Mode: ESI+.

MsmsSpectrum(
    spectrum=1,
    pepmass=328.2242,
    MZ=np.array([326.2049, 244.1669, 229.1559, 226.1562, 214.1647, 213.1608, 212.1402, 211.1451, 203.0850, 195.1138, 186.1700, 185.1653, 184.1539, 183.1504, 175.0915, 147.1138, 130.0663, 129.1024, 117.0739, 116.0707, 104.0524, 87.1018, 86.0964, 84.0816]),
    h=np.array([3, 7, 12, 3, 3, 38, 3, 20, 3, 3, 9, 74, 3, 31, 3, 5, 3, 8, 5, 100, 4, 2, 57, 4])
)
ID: Tentatively Leu-Val-Pro, CC(C)CC(N)C(=O)NC(C(=O)N1CCCC1C(=O)O)C(C)C or a related isomer (C16H29N3O4, [M+H]+). Class: Carboxylic acids and derivatives. RT = 2.1 min.
Annotated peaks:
  86.0964 = C5H12N+
  116.0707 = C5H10NO2+
  129.1024 = C6H13N2O+
  185.1653 = C10H21N2O+
  229.1559 = C14H19N3+•
Structure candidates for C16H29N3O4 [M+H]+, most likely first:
  Ile-Val-Pro, CCC(C)C(N)C(=O)NC(C(=O)N1CCCC1C(=O)O)C(C)C, p=0.10
  Val-Ile-Pro, CCC(C)C(NC(=O)C(N)C(C)C)C(=O)N1CCCC1C(=O)O, p=0.08
  Leu-Val-Pro, CC(C)CC(N)C(=O)NC(C(=O)N1CCCC1C(=O)O)C(C)C, p=0.06
  Val-Leu-Pro, CC(C)CC(NC(=O)C(N)C(C)C)C(=O)N1CCCC1C(=O)O, p=0.04
  other, p=0.72

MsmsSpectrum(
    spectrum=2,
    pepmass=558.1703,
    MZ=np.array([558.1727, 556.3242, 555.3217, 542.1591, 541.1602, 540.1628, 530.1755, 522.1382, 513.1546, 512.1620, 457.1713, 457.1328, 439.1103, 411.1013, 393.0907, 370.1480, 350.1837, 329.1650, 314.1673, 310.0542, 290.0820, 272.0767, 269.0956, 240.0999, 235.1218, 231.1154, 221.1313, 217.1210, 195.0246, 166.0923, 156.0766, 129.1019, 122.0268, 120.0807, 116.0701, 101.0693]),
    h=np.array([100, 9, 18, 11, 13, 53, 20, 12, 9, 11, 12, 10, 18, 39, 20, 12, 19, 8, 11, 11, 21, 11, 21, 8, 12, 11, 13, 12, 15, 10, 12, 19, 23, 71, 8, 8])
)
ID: Candidate ion formulas, none certain: C26H28N3O11+ (86% of fragment height). Precursor loses CO to 530.1755, CH2O2 to 512.1620. Low-mass fragments fit 120.0807 C8H10N+, 116.0701 C5H10NO2+. RT = 2.1 min

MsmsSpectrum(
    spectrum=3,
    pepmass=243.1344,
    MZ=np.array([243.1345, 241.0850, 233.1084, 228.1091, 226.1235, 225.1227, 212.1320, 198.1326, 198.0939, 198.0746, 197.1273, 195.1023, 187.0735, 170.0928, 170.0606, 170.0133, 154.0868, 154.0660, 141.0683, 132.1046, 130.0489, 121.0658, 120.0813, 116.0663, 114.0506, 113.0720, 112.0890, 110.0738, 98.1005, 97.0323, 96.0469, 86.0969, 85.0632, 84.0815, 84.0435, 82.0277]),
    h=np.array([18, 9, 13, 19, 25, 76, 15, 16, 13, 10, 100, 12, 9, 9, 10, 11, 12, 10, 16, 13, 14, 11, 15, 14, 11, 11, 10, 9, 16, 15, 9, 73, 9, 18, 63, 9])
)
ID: Ion C11H19N2O4+, likely [M+H]+ of C11H18N2O4; structure open. Class: Carboxylic acids and derivatives. RT = 2.0 min.
Annotated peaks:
  82.0277 = C4H4NO+
  84.0435 = C4H6NO+
  84.0815 = C5H10N+
  86.0969 = C5H12N+
  120.0813 = C8H10N+
  130.0489 = C5H8NO3+
  154.0868 = C8H12NO2+
  197.1273 = C10H17N2O2+
  198.0746 = C9H12NO4+
  225.1227 = C11H17N2O3+
  228.1091 = C10H16N2O4+•
  243.1345 = precursor
Structure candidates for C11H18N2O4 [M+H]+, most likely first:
  Pyroglutamylleucine, CC(C)CC(NC(=O)C1CCC(=O)N1)C(=O)O, p=0.36
  PyroglutamylIsoleucine, CCC(C)C(NC(=O)C1CCC(=O)N1)C(=O)O, p=0.10
  2-[(5-oxopyrrolidine-2-carbonyl)amino]hexanoic acid, CCCCC(NC(=O)C1CCC(=O)N1)C(=O)O, p=0.06
  other, p=0.48

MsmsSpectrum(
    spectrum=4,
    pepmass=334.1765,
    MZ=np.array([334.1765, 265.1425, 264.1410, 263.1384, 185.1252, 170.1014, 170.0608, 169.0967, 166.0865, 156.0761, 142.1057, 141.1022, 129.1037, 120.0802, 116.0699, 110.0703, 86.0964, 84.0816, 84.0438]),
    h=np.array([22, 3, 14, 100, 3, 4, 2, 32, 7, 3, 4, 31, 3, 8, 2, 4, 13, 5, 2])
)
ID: Likely Ala-Pro-Phe, CC(N)C(=O)N1CCCC1C(=O)NC(Cc1ccccc1)C(=O)O or a close isomer (C17H23N3O4, [M+H]+). Class: Polypeptides. RT = 2.2 min.
Annotated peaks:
  84.0816 = C5H10N+
  86.0964 = C5H12N+
  110.0703 = C5H8N3+
  120.0802 = C8H10N+
  141.1022 = C7H13N2O+
  166.0865 = C9H12NO2+
  169.0967 = C8H13N2O2+
  263.1384 = C14H19N2O3+
  334.1765 = precursor
Structure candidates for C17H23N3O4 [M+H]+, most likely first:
  Ala-Pro-Phe, CC(N)C(=O)N1CCCC1C(=O)NC(Cc1ccccc1)C(=O)O, p=0.74
  other, p=0.26

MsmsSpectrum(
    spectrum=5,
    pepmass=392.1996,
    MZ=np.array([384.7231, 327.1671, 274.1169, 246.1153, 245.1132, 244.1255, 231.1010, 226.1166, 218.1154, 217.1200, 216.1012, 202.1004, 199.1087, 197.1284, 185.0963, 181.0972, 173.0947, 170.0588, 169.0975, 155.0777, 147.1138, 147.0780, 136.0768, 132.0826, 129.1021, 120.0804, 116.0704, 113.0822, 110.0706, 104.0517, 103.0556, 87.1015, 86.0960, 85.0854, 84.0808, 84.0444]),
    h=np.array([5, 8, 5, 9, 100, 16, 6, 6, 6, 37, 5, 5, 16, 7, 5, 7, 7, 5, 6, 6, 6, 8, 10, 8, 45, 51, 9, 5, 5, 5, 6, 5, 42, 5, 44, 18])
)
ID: Candidate ion formulas, none certain: C20H30N3O3S+ (90% of fragment height). Low-mass fragments fit 120.0804 C8H10N+, 116.0704 C5H10NO2+, 86.0960 C5H12N+, 84.0808 C5H10N+, 84.0444 C4H6NO+. RT = 2.1 min

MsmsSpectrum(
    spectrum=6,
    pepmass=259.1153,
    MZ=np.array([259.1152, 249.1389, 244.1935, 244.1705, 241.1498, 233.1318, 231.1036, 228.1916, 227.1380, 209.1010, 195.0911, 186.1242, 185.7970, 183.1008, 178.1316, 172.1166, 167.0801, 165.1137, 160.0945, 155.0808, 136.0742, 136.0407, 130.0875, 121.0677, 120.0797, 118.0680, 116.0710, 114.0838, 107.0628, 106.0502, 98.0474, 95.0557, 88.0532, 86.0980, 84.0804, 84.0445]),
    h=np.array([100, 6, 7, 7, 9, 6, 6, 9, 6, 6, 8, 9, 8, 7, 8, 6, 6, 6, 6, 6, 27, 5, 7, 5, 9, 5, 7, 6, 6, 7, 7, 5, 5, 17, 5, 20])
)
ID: Low-mass fragments fit 116.0710 C5H10NO2+, 106.0502 C3H8NO3+, 84.0804 C5H10N+, 84.0445 C4H6NO+. RT = 2.0 min

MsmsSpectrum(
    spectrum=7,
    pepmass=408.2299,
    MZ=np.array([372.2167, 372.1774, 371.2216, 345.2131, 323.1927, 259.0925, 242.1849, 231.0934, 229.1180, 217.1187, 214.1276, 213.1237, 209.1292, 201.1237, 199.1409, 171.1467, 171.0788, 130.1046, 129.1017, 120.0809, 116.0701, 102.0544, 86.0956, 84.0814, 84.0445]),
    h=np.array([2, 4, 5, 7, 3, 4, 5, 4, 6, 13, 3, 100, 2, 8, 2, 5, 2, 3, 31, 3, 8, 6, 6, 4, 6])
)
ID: Low-mass fragments fit 116.0701 C5H10NO2+, 102.0544 C4H8NO2+, 86.0956 C5H12N+, 84.0445 C4H6NO+. RT = 2.0 min

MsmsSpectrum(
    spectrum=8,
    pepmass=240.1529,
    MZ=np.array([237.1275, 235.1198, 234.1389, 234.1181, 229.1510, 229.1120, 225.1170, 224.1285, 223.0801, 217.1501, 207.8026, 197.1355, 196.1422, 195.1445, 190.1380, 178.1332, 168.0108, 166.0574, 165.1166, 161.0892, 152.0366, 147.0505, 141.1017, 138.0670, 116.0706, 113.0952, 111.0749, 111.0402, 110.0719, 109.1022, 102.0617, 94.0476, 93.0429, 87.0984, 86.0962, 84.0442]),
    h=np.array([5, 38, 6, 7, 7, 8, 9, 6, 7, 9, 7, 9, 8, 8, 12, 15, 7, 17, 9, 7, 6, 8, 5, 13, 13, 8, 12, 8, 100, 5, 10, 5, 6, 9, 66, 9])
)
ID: Low-mass fragments fit 86.0962 C5H12N+. RT = 2.0 min

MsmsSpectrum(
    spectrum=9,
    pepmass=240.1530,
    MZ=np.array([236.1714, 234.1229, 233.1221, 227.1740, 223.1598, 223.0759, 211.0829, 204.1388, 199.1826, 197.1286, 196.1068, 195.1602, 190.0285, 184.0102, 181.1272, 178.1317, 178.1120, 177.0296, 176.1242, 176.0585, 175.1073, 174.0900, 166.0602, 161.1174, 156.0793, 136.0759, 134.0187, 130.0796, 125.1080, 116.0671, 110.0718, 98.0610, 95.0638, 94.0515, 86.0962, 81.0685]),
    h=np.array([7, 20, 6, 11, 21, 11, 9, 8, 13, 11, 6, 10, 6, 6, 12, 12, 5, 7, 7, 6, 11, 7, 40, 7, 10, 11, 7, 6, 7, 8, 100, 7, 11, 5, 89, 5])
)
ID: Low-mass fragments fit 125.1080 C7H13N2+, 86.0962 C5H12N+. RT = 2.0 min

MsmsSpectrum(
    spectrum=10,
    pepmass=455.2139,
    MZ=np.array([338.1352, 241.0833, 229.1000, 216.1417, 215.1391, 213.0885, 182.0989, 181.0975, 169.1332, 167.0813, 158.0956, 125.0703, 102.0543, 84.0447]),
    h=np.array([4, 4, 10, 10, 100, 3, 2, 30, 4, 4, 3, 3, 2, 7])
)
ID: Ion C20H31N4O8+, likely [M+H]+ of C20H30N4O8; structure open. RT = 2.2 min.
Annotated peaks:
  84.0447 = C4H6NO+
  181.0975 = C9H13N2O2+
  215.1391 = C10H19N2O3+
  229.1000 = C18H13+
Structure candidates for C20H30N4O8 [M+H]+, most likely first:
  CC(C)C(NC(=O)C1CCCN1C(=O)C(CCC(=O)O)NC(=O)C1CCC(=O)N1)C(=O)O (in silico), p=0.21
  other, p=0.79

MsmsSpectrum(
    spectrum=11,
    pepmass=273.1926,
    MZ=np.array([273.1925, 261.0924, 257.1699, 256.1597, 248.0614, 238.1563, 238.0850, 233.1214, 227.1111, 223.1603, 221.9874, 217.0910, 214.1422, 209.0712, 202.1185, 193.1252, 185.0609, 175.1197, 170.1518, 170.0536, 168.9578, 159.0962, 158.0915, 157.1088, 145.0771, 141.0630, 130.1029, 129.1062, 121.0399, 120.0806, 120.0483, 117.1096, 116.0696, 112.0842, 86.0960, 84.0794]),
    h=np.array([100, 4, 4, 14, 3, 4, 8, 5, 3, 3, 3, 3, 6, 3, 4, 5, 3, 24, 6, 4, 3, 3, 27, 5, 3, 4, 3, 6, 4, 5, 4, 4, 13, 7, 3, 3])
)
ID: Ion C12H25N4O3+, likely [M+H]+ of C12H24N4O3; structure open. RT = 2.0 min

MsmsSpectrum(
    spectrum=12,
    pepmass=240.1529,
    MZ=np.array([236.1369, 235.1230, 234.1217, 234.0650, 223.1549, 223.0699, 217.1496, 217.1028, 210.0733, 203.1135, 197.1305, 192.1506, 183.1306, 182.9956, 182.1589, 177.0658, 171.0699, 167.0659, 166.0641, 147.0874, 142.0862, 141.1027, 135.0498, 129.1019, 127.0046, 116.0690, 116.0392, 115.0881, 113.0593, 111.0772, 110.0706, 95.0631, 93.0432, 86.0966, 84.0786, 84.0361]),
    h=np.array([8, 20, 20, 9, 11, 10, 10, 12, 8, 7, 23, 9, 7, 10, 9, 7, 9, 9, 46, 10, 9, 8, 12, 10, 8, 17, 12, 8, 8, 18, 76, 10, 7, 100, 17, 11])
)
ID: Low-mass fragments fit 86.0966 C5H12N+. RT = 2.0 min

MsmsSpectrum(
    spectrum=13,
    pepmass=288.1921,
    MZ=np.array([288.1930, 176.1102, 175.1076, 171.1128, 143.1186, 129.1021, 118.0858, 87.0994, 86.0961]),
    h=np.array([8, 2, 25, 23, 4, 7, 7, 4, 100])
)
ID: Tentatively Ile-Gly-Val, CCC(C)C(N)C(=O)NCC(=O)NC(C(=O)O)C(C)C or a related isomer (C13H25N3O4, [M+H]+). Class: Polypeptides. RT = 2.0 min.
Annotated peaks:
  86.0961 = C5H12N+
  118.0858 = C5H12NO2+
  129.1021 = C6H13N2O+
  143.1186 = C7H15N2O+
  171.1128 = C8H15N2O2+
  175.1076 = C7H15N2O3+
  288.1930 = precursor
Structure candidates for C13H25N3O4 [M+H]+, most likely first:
  Ile-Gly-Val, CCC(C)C(N)C(=O)NCC(=O)NC(C(=O)O)C(C)C, p=0.56
  Leu-Gly-Val, CC(C)CC(N)C(=O)NCC(=O)NC(C(=O)O)C(C)C, p=0.06
  other, p=0.38

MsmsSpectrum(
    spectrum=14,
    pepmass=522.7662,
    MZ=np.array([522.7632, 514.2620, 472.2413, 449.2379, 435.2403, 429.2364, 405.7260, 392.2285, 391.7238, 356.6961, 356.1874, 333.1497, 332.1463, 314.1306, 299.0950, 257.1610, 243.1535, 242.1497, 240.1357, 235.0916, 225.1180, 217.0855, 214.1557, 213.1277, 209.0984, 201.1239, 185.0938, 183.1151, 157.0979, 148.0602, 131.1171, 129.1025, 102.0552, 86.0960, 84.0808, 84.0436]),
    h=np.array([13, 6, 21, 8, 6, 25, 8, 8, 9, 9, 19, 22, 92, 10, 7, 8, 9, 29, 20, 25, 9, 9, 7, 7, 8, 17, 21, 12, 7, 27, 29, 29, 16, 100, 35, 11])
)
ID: Low-mass fragments fit 129.1025 C6H13N2O+, 102.0552 C4H8NO2+, 86.0960 C5H12N+, 84.0808 C5H10N+. RT = 2.1 min

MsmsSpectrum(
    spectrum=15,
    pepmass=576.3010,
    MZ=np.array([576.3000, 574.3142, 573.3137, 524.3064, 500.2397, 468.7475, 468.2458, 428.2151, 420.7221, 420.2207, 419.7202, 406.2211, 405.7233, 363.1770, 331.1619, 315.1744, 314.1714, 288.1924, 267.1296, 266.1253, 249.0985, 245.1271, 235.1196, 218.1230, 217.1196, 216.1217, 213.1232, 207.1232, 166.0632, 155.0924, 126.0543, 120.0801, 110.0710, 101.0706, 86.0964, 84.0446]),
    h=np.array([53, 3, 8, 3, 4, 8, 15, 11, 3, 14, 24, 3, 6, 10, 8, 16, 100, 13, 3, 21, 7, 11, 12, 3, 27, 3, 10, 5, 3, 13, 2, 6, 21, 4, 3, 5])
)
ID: Ion C28H42N5O8+, likely [M+H]+ of C28H41N5O8; structure open. A better scan would help confirm this. RT = 2.1 min.
Annotated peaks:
  84.0446 = C4H6NO+
  110.0710 = C5H8N3+
  120.0801 = C8H10N+
  155.0924 = C6H11N4O+
  213.1232 = C10H17N2O3+
  217.1196 = C12H15N3O+•
  245.1271 = C14H17N2O2+
  249.0985 = C11H13N4O3+
  420.2207 = C20H30N5O5+
  500.2397 = C26H34N3O7+
  576.3000 = precursor

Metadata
Organism listed for the study: Homo sapiens
Mass spectrometer: maXis
Study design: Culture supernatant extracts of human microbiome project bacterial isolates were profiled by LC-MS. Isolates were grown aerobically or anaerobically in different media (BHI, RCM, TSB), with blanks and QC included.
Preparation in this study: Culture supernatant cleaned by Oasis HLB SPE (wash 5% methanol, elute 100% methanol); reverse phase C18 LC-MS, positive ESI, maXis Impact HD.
Strain: Bacteroides vulgatus CL09T03C04
Method: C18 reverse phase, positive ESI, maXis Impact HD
Setting: anaerobic
Medium: tryptic soy broth
Extract: SPE, 100% methanol elution
Material: culture supernatant
Study: HMP cultures full set
Accession: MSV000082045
